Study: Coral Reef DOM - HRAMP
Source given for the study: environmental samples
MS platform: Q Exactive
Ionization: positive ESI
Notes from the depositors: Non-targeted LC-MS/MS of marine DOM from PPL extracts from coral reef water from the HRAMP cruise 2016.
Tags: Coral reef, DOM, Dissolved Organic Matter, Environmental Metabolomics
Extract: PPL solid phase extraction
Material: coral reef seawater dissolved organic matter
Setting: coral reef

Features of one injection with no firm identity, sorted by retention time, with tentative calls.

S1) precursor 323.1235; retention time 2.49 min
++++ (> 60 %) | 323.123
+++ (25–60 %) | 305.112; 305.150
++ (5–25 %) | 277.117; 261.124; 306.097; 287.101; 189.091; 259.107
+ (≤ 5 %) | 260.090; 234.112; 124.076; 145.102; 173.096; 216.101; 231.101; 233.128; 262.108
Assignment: Fragments with one fitting formula: 145.102 C11H13+, 124.076 C7H10NO+.

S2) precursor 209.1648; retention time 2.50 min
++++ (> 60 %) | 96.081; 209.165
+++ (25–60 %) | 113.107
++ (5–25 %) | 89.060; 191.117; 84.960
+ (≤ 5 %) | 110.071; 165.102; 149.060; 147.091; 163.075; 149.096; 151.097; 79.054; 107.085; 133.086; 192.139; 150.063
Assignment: Fragments with one fitting formula: 113.107 C6H13N2+, 96.081 C6H10N+.

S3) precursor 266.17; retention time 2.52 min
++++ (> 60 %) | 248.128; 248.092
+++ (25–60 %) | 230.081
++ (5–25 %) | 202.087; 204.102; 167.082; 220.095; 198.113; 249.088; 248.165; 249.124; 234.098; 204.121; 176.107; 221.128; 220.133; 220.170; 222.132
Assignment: No annotation.

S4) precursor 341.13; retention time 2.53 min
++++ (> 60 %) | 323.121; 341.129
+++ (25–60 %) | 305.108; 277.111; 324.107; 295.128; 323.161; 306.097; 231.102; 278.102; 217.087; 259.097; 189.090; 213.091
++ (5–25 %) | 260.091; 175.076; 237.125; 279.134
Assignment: No annotation.

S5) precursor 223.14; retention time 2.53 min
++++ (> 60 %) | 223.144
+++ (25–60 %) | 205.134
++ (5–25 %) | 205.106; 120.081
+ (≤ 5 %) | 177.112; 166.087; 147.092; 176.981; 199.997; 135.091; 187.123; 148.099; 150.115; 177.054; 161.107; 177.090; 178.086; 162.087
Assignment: No annotation.

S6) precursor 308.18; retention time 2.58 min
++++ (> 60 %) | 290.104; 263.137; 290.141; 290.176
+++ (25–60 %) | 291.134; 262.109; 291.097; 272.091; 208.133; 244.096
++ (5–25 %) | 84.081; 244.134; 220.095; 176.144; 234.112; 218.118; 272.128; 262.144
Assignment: Fragments with one fitting formula: 84.081 C5H10N+. Possible markers: 84.081 (lysine or pipecolate immonium).

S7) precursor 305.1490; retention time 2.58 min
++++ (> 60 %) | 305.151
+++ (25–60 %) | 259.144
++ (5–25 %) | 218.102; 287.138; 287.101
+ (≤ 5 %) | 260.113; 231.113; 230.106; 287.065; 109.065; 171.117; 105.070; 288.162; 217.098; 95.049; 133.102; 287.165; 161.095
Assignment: No confident match or formula.

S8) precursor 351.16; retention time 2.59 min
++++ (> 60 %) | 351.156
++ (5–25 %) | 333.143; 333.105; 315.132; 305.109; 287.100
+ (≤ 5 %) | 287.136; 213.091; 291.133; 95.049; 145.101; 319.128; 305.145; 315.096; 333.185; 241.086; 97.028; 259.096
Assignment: Fragments with one fitting formula: 145.101 C11H13+, 97.028 C5H5O2+, 95.049 C6H7O+.

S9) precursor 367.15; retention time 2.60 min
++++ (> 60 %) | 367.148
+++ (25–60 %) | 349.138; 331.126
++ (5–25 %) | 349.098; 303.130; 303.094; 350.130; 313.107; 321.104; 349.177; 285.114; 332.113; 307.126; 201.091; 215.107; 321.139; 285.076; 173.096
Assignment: No annotation.

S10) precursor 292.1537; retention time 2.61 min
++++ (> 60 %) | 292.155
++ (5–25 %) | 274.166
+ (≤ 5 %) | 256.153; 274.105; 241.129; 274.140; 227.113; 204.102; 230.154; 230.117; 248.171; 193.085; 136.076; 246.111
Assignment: Fragments with one fitting formula: 136.076 C8H10NO+.

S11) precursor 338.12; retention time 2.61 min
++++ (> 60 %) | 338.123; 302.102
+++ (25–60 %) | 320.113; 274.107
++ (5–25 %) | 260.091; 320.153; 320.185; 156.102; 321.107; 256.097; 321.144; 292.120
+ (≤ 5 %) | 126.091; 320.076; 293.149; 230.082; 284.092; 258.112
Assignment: Fragments with one fitting formula: 156.102 C8H14NO2+.

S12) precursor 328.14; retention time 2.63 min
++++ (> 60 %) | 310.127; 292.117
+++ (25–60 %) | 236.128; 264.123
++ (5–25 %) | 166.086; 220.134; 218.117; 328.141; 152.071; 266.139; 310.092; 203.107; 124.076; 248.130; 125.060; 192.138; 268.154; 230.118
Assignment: Fragments with one fitting formula: 152.071 C8H10NO2+, 125.060 C7H9O2+, 124.076 C7H10NO+. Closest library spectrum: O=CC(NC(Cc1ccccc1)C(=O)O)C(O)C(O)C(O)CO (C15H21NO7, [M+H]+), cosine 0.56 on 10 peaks; too weak to name it.

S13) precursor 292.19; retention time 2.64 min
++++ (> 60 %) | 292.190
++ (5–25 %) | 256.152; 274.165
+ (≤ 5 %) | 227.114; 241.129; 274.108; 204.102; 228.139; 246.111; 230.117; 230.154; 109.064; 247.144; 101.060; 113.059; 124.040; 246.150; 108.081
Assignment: Fragments with one fitting formula: 124.040 C6H6NO2+, 108.081 C7H10N+, 101.060 C5H9O2+.

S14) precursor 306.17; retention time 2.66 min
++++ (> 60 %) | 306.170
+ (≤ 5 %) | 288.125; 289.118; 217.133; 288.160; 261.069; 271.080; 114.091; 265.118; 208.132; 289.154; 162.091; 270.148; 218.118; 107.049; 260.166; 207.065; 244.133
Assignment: Fragments with one fitting formula: 114.091 C6H12NO+, 107.049 C7H7O+.

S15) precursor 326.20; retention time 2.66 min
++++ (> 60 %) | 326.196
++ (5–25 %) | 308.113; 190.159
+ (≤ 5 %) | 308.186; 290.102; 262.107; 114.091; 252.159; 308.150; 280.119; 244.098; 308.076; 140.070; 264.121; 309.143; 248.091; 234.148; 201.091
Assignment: Fragments with one fitting formula: 114.091 C6H12NO+.

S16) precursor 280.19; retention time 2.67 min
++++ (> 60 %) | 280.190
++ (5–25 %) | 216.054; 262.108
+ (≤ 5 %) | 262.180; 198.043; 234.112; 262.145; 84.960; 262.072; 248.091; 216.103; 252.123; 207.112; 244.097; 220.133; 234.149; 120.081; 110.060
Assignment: Fragments with one fitting formula: 120.081 C8H10N+, 110.060 C6H8NO+.

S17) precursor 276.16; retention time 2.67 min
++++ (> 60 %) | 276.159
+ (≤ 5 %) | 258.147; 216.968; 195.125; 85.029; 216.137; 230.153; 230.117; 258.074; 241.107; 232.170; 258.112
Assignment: Fragments with one fitting formula: 85.029 C4H5O2+.

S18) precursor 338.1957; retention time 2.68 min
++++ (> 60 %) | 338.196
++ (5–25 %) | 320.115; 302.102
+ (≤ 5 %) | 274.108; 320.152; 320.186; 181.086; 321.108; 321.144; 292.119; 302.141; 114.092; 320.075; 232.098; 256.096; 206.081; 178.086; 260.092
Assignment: Fragments with one fitting formula: 114.092 C6H12NO+.

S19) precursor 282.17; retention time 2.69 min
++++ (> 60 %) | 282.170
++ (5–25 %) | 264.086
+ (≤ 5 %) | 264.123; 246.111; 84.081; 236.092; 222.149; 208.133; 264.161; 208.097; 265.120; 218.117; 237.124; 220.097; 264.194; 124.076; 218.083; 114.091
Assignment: Fragments with one fitting formula: 124.076 C7H10NO+, 114.091 C6H12NO+, 84.081 C5H10N+. Possible markers: 84.081 (lysine or pipecolate immonium).

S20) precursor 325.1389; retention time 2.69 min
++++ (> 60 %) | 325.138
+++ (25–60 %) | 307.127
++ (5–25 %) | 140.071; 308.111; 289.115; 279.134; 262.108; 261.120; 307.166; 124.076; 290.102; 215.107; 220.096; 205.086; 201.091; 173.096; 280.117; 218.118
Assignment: Fragments with one fitting formula: 140.071 C7H10NO2+, 124.076 C7H10NO+.

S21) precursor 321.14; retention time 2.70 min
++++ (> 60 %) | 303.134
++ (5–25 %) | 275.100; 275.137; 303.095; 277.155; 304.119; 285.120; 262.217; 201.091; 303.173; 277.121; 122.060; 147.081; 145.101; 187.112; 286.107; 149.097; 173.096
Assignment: Likely calcium adduct ion: CaC11H27N3O3S+. Estimated probability 0.56.

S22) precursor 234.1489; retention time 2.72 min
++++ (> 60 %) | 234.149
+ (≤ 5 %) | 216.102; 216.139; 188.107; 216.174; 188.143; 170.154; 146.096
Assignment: Fragments with one fitting formula: 170.154 C10H20NO+, 146.096 C10H12N+.

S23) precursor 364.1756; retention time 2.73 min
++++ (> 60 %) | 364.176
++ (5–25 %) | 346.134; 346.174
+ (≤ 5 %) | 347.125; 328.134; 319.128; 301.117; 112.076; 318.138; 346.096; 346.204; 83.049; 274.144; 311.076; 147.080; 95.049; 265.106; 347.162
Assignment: Fragments with one fitting formula: 112.076 C6H10NO+, 95.049 C6H7O+, 83.049 C5H7O+.

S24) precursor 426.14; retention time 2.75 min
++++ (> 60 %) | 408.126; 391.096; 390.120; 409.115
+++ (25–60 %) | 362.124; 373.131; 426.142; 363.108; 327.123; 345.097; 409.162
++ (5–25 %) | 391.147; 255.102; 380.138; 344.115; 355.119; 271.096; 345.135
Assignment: Not annotated.

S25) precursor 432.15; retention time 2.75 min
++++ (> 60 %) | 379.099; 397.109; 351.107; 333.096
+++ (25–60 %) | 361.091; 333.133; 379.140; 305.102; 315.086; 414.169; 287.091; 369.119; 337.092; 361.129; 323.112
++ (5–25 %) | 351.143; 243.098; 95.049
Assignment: Fragments with one fitting formula: 95.049 C6H7O+.
